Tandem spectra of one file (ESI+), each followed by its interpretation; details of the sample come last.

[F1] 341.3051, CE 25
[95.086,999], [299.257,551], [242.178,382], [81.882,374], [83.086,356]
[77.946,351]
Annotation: Tentative composition C21H41O3+. Elutes at 18.7 min.

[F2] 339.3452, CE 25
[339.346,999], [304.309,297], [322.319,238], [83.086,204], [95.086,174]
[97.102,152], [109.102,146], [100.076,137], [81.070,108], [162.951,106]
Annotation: The ion is C22H44NO+. Likely class: Fatty Acyls. The selected precursor is its M+1 isotope peak. Estimated probability 0.98. Elutes at 18.7 min.

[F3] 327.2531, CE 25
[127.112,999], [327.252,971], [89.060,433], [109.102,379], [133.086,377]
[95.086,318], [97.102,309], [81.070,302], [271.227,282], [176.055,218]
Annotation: Fragments with one fitting formula: 127.112 C8H15O+, 109.102 C8H13+, 97.102 C7H13+, 95.086 C7H11+, 89.060 C4H9O2+, 81.070 C6H9+. Elutes at 19.2 min.

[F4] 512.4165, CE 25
[89.060,999] [C4H9O2+], [133.086,947] [C6H13O3+], [327.201,569], [177.113,332] [C8H17O4+], [256.263,293]
[109.981,150], [377.739,150], [273.902,136], [97.915,120]
Annotation: Tentatively Dodecylheptaglycol, CCCCCCCCCCCCOCCOCCOCCOCCOCCOCCOCCO or a related isomer (C26H54O8, [M+NH4]+). This scan alone may not settle the call. Estimated probability 0.68. Elutes at 19.6 min.
Candidates for C26H54O8 [M+NH4]+, with the chance of each: Dodecylheptaglycol, CCCCCCCCCCCCOCCOCCOCCOCCOCCOCCOCCO, p=0.68; something else, p=0.32

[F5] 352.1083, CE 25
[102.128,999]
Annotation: Fragments with one fitting formula: 102.128 C6H16N+. Tentative formulas, best first: C9H22NO13+ (68% of fragment height). Elutes at 19.9 min.

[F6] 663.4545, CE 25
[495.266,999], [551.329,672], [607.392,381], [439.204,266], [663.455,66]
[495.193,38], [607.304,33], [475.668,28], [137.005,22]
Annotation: [M+H]+ of C42H63O4P, probably Tris(2,4-di-tert-butylphenyl)phosphate, CC(C)(C)c1ccc(OP(=O)(Oc2ccc(C(C)(C)C)cc2C(C)(C)C)Oc2ccc(C(C)(C)C)cc2C(C)(C)C)c(C(C)(C)C)c1. Elutes at 20.0 min.

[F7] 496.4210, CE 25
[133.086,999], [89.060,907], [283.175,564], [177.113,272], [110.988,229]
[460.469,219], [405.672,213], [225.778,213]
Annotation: Tentative composition C26H58NO7+. The call may need more than this one scan. Estimated probability 0.82. Elutes at 20.4 min.
Candidates for C26H54O7 [M+NH4]+, with the chance of each: 3,6,9,12,15,18-Hexaoxadotriacontan-1-ol, CCCCCCCCCCCCCCOCCOCCOCCOCCOCCOCCO, p=0.27; something else, p=0.73

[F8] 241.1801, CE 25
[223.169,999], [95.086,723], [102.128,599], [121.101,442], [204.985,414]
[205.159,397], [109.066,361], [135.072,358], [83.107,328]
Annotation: Tentative composition C14H25O3+. The spectrum may be mixed. Elutes at 20.9 min.

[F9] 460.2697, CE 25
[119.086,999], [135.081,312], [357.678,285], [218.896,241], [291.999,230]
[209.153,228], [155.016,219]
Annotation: Fragments with one fitting formula: 135.081 C9H11O+, 119.086 C9H11+. Elutes at 21.4 min.

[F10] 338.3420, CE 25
[88.113,999] [C5H14N+], [338.340,248] [precursor], [324.030,174], [145.938,158]
Annotation: Tentative composition C22H44NO+. Estimated probability 0.86. The spectrum may be mixed. Elutes at 21.5 min.
Candidates for C22H43NO [M+H]+, with the chance of each: N-pentylheptadec-9-enamide, CCCCCCCC=CCCCCCCCC(=O)NCCCCC, p=0.35; something else, p=0.65

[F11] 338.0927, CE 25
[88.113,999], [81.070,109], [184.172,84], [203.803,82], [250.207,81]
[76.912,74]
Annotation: Fragments with one fitting formula: 88.113 C5H14N+, 81.070 C6H9+. Elutes at 21.7 min.

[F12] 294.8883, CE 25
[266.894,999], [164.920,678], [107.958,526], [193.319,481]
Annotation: Tentative composition C10H3Cl4O2+. Much of the strong signal is not assigned to this ion. The spectrum may be mixed. Elutes at 22.0 min.

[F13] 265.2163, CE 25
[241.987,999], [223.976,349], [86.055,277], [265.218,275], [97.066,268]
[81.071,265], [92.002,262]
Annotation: The ion is C17H29O2+. This ion alone may not settle the call. The spectrum may be mixed. Elutes at 22.2 min.

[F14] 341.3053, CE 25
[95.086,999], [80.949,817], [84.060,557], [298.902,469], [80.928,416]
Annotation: Tentative composition C21H41O3+. Much of the strong signal is not assigned to this ion. The spectrum may be mixed. Elutes at 22.5 min.

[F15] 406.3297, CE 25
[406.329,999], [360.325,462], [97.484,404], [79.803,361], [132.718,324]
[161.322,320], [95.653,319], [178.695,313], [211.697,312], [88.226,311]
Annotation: Tentative composition C23H45NNaO3+. This scan alone may not settle the call. Much of the strong signal is not assigned to this ion. Elutes at 22.6 min.

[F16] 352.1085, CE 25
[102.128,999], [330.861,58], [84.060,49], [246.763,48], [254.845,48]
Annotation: Fragments with one fitting formula: 102.128 C6H16N+. Tentative formulas, best first: C9H22NO13+ (53% of fragment height). Elutes at 22.6 min.

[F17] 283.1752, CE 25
[89.060,999] [C4H9O2+], [265.217,843], [133.087,521] [C6H13O3+], [265.180,450], [95.086,333] [C7H11+]
[81.071,329] [C6H9+], [123.118,297] [C9H15+], [248.891,269]
Annotation: [M+H]+ of C12H26O7; best candidate, uncertain: Hexaethylene glycol, OCCOCCOCCOCCOCCOCCO. Estimated probability 0.62. The spectrum may be mixed. Elutes at 22.8 min.
Candidates for C12H26O7 [M+H]+, with the chance of each: Hexaethylene glycol, OCCOCCOCCOCCOCCOCCO, p=0.62; something else, p=0.38

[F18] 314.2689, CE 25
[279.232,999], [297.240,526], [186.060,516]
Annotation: The ion is C18H36NO3+. Elutes at 23.4 min.

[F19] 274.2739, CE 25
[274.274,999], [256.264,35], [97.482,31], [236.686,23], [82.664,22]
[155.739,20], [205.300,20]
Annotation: Tentative composition C16H36NO2+. This scan alone may not settle the call. Elutes at 24.0 min.

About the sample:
Species: Homo sapiens
Mass spectrometer: Thermo Q Exactive Orbitrap
Sample metadata: a blank or control run
Sample metadata: extract: methanol-chloroform lipid extraction; strain: RCC4; medium: DMEM with 10% fetal bovine serum; material: renal cancer cells; genotype: control shRNA (shNC); method: positive ion mode
Data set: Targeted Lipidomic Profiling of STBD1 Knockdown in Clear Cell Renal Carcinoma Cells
